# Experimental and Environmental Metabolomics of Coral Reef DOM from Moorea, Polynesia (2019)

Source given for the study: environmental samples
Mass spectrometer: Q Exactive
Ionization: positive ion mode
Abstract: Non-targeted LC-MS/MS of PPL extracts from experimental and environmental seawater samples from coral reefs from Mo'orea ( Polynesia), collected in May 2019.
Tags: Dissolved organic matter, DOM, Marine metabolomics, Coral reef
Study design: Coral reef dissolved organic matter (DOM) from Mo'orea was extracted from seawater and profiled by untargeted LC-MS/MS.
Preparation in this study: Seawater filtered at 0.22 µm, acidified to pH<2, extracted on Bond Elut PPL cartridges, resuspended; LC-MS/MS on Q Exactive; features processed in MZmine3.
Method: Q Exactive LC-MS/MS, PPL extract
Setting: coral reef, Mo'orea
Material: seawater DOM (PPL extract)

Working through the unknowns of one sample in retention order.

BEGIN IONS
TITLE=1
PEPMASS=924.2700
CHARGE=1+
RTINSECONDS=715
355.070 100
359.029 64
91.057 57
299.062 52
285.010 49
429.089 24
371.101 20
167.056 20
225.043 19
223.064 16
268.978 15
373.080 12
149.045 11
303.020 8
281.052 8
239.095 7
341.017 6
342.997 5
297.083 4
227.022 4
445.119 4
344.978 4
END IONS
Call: Likely siloxane background ion. Estimated probability 0.95.

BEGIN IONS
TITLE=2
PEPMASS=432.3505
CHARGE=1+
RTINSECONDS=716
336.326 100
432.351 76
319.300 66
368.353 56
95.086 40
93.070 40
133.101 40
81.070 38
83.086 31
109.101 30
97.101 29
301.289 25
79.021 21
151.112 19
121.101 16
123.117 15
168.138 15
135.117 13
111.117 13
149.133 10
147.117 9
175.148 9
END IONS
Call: Ion formula probably C24H50NO3S+. Estimated probability 0.76.
Assigned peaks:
- m/z 79.021 C2H7OS+
- m/z 81.070 C6H9+
- m/z 83.086 C6H11+
- m/z 93.070 C7H9+
- m/z 95.086 C7H11+
- m/z 97.101 C7H13+
- m/z 109.101 C8H13+
- m/z 111.117 C8H15+
- m/z 121.101 C9H13+
- m/z 123.117 C9H15+
- m/z 133.101 C10H13+
- m/z 135.117 C10H15+
- m/z 147.117 C11H15+
- m/z 149.133 C11H17+
- m/z 151.112 C10H15O+
- m/z 168.138 C10H18NO+
- m/z 175.148 C13H19+
- m/z 301.289 C22H37+ (C2H13NO3S lost)
- m/z 319.300 C22H39O+ (C2H11NO2S lost)
- m/z 336.326 C22H42NO+ (C2H8O2S lost)
- m/z 368.353 C23H46NO2+ (CH4OS lost)
- m/z 432.351 C24H50NO3S+ precursor

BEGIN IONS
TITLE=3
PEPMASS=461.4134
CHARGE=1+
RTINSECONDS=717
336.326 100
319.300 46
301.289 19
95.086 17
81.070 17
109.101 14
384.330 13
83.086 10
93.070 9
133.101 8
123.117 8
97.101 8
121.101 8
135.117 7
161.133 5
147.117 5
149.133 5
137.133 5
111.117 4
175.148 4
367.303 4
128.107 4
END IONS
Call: By mass alone: 135.117 C10H15+, 133.101 C10H13+, 123.117 C9H15+, 121.101 C9H13+, 109.101 C8H13+, 97.101 C7H13+, 95.086 C7H11+, 93.070 C7H9+, 83.086 C6H11+, 81.070 C6H9+.

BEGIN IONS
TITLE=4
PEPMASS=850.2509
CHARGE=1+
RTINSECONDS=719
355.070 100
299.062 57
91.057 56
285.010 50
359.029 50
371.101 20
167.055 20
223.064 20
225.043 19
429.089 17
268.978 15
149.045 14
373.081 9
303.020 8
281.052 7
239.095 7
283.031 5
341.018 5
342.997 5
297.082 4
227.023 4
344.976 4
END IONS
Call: Likely siloxane background ion. Estimated probability 0.95.

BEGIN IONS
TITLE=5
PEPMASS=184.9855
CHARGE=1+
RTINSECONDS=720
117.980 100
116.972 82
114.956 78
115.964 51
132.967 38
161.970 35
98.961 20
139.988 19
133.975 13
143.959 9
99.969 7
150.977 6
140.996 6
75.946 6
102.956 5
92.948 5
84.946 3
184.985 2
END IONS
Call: Likely inorganic or metal-containing ion. Estimated probability 0.80.

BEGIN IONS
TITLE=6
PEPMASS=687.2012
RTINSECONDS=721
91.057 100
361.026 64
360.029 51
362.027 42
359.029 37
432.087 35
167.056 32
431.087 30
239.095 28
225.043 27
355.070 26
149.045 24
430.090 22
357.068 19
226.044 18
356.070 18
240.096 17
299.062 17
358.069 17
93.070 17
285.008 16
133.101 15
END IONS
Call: By mass alone: 149.045 C5H9O5+, 133.101 C10H13+, 93.070 C7H9+.

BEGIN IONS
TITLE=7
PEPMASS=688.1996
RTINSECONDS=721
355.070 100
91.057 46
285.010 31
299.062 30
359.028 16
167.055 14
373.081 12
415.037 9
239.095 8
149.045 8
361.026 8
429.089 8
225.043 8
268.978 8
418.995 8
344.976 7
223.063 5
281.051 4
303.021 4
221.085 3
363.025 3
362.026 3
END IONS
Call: Likely siloxane background ion. Estimated probability 0.95.

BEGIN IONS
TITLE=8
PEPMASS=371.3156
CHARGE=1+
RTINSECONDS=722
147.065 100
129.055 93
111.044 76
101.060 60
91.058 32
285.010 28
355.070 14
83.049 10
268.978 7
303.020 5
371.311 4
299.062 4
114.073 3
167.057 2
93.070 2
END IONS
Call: Likely Di(2-ethylhexyl) adipate, CCCCC(CC)COC(=O)CCCCC(=O)OCC(CC)CCCC (C22H42O4, [M+H]+). Class: Fatty Acyls. Estimated probability 0.74.
Candidates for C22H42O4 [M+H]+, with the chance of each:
- Di(2-ethylhexyl) adipate, CCCCC(CC)COC(=O)CCCCC(=O)OCC(CC)CCCC, p=74%
- Dioctyl adipate, CCCCCCCCOC(=O)CCCCC(=O)OCCCCCCCC, p=7%
- other, p=19%
Assigned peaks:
- m/z 83.049 C5H7O+
- m/z 101.060 C5H9O2+
- m/z 111.044 C6H7O2+
- m/z 129.055 C6H9O3+
- m/z 147.065 C6H11O4+
- m/z 371.311 C22H43O4+ precursor
